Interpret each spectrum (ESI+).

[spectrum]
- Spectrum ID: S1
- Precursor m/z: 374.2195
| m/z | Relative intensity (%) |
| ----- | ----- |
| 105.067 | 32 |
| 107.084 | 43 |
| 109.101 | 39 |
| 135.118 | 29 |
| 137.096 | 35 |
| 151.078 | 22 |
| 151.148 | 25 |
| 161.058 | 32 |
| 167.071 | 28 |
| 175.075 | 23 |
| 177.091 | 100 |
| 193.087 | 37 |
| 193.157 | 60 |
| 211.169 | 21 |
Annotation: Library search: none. Formula: undetermined. Low-mass fragments fit 151.148 C11H19+, 109.101 C8H13+. Retention time: 3.1 min.

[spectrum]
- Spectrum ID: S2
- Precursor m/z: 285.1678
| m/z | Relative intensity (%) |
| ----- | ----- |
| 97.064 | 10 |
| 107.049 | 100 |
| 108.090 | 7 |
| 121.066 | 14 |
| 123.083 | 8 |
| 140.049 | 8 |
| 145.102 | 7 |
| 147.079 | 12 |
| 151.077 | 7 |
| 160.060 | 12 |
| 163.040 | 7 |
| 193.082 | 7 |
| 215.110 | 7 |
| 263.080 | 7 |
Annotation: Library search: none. Formula: undetermined. Low-mass fragments fit 145.102 C11H13+. Retention time: 4.3 min.

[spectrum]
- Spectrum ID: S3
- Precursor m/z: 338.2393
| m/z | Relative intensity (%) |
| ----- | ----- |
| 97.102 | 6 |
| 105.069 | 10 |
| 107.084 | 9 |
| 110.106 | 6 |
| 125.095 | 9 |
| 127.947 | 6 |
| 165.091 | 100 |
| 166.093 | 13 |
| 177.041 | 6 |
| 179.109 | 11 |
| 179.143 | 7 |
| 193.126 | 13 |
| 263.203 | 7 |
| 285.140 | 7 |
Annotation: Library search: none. Formula: undetermined. Low-mass fragments fit 97.102 C7H13+. Retention time: 6.9 min.

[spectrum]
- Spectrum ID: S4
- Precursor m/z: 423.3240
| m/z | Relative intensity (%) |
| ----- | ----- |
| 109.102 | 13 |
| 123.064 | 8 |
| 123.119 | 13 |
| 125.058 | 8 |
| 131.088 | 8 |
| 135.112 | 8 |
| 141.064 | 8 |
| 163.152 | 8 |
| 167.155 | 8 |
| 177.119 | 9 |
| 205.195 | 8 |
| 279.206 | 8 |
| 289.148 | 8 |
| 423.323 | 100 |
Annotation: Best ion formula, uncertain: C27H44NaO2+. Retention time: 8.4 min.

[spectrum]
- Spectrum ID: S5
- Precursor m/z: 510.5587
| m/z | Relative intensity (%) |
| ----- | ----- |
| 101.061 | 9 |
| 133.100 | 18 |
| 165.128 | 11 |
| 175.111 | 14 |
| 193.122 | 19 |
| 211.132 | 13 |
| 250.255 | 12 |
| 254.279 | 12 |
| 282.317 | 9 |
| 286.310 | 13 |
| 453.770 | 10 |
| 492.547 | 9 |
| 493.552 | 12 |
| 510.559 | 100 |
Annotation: Best ion formula, uncertain: C34H72NO+. A better scan would help confirm this. Retention time: 8.7 min.

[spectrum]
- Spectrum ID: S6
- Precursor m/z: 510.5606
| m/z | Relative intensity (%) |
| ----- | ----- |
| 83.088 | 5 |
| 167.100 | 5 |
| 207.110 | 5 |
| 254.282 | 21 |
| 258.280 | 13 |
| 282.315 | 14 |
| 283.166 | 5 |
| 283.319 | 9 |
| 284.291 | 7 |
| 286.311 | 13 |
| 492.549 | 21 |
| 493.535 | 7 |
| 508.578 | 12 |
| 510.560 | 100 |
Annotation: Ion formula C34H72NO+; adduct and structure open. Retention time: 9.4 min.

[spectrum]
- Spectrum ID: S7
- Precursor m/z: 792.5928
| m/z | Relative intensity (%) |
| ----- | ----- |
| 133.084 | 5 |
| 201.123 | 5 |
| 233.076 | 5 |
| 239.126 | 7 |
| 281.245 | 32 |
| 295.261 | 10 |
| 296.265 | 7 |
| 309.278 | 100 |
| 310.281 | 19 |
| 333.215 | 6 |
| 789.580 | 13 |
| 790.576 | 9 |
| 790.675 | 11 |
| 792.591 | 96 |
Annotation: Probably HexCer 38:2;O3, C44H83NO9, as [M+Na]+. This ion alone may not settle the call. Confidence 0.70. Retention time: 9.5 min.
Peak assignments: m/z 239.126 C11H20NaO4+; m/z 281.245 C16H34NaO2+; m/z 295.261 C17H36NaO2+; m/z 792.591 C44H83NNaO9+ (precursor)

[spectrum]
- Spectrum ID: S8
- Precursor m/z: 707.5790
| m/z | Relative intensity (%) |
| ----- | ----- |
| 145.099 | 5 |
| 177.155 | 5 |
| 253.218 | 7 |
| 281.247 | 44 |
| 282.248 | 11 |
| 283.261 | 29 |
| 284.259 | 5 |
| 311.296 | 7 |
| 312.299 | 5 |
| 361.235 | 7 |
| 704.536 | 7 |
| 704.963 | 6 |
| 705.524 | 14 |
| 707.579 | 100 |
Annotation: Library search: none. Formula: undetermined. Retention time: 9.8 min.

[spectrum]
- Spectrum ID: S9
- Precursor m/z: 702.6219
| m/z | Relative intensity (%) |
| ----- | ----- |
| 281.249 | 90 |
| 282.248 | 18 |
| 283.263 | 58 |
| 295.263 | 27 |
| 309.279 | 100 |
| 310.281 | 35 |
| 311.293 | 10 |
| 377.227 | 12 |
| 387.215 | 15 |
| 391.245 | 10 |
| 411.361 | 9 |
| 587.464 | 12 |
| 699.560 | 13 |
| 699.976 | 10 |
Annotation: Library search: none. Formula candidates: C45H84NO2S+ 0.56. The first would be C45H80O2S as [M+NH4]+. If C45H84NO2S+: main product ions: 411.361 C29H47O+, 311.293 C20H39O2+, 309.279 C20H37O2+, 295.263 C19H35O2+, 283.263 C18H35O2+, 281.249 C18H33O2+. Retention time: 9.8 min.

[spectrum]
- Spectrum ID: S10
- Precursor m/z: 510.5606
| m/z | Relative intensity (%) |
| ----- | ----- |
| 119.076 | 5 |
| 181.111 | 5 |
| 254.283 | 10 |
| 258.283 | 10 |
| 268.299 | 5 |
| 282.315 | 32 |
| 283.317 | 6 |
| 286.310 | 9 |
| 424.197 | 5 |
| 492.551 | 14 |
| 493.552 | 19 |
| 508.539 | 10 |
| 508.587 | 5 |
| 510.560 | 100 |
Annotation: Best ion formula, uncertain: C34H72NO+. Retention time: 9.9 min.

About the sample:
Species: Homo sapiens
Instrument: maXis
Preparation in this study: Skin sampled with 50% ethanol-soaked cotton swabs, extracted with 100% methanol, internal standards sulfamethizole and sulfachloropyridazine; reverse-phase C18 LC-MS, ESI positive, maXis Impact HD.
This injection: time: lab visit; method: reverse phase C18, ESI positive, maXis Impact HD; treatment: immunosuppressant therapy after organ transplant; material: face skin swab; extract: methanol 100%; side: Right; clinical group: transplant recipients, chronic illness
Data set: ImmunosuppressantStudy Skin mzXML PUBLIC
